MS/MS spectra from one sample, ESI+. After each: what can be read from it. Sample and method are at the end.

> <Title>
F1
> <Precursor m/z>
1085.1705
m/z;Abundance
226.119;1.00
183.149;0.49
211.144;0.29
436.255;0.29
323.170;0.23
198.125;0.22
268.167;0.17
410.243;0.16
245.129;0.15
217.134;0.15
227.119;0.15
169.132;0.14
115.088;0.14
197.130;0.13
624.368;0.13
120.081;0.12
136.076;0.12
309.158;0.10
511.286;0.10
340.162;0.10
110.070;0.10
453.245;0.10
Small ions: 115.088 C5H11N2O+. Observed at 4.9 min.

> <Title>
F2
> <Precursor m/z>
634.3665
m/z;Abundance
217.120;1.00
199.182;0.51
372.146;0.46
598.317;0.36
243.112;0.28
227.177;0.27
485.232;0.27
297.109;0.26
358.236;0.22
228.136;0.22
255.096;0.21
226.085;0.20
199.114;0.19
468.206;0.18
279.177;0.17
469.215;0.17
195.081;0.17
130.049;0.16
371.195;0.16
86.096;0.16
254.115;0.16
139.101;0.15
Small ions: 86.096 C5H12N+. Possible markers: 86.096 (leucine or isoleucine immonium). Observed at 3.9 min.

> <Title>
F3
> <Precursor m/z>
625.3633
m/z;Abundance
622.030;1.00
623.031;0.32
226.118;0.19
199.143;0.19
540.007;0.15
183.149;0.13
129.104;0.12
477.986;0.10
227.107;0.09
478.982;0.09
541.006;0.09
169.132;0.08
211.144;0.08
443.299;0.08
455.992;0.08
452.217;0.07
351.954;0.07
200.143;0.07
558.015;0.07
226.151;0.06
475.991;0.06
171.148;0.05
Small ions: 129.104 C6H13N2O+. Observed at 3.8 min.

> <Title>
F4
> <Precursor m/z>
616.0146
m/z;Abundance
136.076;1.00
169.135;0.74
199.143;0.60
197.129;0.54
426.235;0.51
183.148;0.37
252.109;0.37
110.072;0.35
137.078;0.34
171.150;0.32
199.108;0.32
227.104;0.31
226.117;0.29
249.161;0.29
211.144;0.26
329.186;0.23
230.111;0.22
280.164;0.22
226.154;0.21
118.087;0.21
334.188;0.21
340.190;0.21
Small ions: 169.135 C9H17N2O+, 118.087 C5H12NO2+. Observed at 3.8 min.

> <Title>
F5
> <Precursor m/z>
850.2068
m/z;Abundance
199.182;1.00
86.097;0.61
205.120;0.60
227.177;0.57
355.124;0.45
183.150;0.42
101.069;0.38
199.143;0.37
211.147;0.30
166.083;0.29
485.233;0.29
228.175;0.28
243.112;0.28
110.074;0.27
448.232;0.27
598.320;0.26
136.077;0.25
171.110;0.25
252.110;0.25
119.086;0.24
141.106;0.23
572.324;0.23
Small ions: 86.097 C5H12N+. Possible markers: 86.097 (leucine or isoleucine immonium). Observed at 4.2 min.

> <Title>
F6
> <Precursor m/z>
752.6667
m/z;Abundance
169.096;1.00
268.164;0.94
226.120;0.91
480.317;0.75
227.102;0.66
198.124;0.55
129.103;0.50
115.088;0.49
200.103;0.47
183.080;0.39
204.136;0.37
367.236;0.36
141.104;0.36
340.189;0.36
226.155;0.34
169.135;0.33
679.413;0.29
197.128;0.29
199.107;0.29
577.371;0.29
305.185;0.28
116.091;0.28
Small ions: 141.104 C7H13N2O+, 115.088 C5H11N2O+. Observed at 3.7 min.

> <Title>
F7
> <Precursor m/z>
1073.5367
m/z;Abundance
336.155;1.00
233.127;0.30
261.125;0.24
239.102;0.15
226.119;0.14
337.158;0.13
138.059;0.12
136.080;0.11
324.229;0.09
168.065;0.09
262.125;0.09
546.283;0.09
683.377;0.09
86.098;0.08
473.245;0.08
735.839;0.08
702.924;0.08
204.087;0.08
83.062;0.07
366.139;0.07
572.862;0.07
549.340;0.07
Small ions: 83.062 C4H7N2+. Observed at 4.5 min.

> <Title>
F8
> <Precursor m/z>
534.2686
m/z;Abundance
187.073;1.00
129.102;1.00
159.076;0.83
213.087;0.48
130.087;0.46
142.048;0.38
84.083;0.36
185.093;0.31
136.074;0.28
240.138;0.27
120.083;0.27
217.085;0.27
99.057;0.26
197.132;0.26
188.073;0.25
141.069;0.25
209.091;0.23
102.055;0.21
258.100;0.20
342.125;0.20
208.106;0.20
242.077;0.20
Small ions: 102.055 C4H8NO2+, 99.057 C4H7N2O+. Observed at 3.5 min.

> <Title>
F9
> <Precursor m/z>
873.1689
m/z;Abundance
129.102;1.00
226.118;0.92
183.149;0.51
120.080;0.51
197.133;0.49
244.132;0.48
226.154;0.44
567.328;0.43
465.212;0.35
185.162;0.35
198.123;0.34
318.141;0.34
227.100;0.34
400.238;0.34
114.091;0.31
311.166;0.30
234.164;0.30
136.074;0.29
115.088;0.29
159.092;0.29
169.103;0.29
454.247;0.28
Small ions: 115.088 C5H11N2O+. Observed at 4.8 min.

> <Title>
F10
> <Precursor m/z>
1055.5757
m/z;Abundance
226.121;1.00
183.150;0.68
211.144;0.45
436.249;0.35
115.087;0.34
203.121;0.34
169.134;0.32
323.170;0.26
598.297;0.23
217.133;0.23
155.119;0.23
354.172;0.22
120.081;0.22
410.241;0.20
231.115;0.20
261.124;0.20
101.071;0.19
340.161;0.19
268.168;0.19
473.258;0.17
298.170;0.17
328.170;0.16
Small ions: 115.087 C5H11N2O+, 101.071 C4H9N2O+. Observed at 5.1 min.

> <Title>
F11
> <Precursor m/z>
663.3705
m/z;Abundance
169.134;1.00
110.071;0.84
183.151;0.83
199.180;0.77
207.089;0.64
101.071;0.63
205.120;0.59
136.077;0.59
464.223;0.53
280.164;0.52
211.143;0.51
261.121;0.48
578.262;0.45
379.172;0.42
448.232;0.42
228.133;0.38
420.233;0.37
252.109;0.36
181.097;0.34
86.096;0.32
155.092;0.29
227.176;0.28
Small ions: 101.071 C4H9N2O+, 86.096 C5H12N+. Possible markers: 86.096 (leucine or isoleucine immonium). Observed at 3.8 min.

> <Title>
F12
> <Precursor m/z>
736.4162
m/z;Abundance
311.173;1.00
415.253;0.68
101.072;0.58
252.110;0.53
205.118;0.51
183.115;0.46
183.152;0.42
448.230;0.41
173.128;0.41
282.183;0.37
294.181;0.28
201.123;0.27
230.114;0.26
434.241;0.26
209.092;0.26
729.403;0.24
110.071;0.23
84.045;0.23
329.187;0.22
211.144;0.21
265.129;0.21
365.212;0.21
Small ions: 101.072 C4H9N2O+, 84.045 C4H6NO+. Possible markers: 84.045 (glutamate or glutamine fragment). Observed at 3.5 min.

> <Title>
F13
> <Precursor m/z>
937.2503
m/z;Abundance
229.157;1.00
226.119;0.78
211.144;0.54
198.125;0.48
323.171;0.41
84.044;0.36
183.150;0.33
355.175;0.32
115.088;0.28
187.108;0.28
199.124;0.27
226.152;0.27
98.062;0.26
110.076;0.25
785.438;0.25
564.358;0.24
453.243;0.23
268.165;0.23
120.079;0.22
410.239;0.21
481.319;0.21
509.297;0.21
Small ions: 115.088 C5H11N2O+, 98.062 C5H8NO+. Observed at 5.2 min.

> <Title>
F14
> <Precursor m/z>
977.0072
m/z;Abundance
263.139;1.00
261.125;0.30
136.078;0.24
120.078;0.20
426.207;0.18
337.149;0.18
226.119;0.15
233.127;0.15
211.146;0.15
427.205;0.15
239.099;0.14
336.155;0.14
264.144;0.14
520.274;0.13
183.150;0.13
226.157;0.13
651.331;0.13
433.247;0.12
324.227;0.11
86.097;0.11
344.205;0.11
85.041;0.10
Small ions: 86.097 C5H12N+, 85.041 C3H5N2O+. Observed at 4.4 min.

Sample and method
Organism or sample type: Homo sapiens
Acquired on: maXis
Method: RPLC positive mode, maXis impact HD
Material: breast milk
Title: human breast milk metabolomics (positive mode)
Keywords: breast milk, prenatal, drugs
Repository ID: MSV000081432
